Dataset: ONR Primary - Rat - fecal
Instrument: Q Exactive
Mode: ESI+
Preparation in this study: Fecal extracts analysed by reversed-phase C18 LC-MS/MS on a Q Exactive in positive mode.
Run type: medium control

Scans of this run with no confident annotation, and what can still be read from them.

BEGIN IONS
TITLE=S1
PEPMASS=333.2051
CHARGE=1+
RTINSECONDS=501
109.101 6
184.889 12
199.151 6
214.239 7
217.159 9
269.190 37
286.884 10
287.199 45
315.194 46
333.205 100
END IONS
Ion C20H29O4+, likely [M+H]+ of C20H28O4; structure open.

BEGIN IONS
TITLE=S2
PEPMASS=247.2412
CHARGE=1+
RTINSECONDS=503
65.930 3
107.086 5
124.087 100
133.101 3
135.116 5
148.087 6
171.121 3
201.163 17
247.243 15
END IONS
Tentative composition C18H31+. This ion alone may not settle the call. Some main peaks are unassigned, so the spectrum may be mixed.

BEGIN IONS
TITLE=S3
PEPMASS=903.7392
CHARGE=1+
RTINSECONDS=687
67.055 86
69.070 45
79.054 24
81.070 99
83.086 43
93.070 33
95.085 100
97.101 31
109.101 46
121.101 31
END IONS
Ion C57H100NaO6+, likely [M+Na]+ of C57H100O6; structure open. Class: Glycerolipids.
Peak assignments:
  67.055 = C5H7+
  69.070 = C5H9+
  79.054 = C6H7+
  81.070 = C6H9+
  83.086 = C6H11+
  93.070 = C7H9+
  95.085 = C7H11+
  97.101 = C7H13+
  109.101 = C8H13+
  121.101 = C9H13+

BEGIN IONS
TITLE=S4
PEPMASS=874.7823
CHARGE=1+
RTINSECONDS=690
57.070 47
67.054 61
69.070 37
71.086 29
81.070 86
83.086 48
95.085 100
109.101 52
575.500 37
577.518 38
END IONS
Tentative composition C55H104NO6+.
Peak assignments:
  57.070 = C4H9+
  67.054 = C5H7+
  69.070 = C5H9+
  71.086 = C5H11+
  81.070 = C6H9+
  83.086 = C6H11+
  95.085 = C7H11+
  109.101 = C8H13+
  577.518 = C37H69O4+

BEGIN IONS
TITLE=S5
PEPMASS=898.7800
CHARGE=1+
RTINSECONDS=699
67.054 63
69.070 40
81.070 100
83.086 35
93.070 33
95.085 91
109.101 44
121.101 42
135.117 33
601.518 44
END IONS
Tentative composition C57H104NO6+.
Peak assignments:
  67.054 = C5H7+
  69.070 = C5H9+
  81.070 = C6H9+
  83.086 = C6H11+
  93.070 = C7H9+
  95.085 = C7H11+
  109.101 = C8H13+
  121.101 = C9H13+
  135.117 = C10H15+
  601.518 = C39H69O4+

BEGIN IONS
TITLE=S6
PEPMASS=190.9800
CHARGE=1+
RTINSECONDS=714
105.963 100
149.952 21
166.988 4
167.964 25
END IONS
Likely inorganic or metal-containing ion.

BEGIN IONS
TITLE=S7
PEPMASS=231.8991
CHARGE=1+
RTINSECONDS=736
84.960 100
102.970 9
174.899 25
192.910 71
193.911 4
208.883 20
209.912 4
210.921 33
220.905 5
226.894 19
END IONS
Likely inorganic or metal-containing ion.
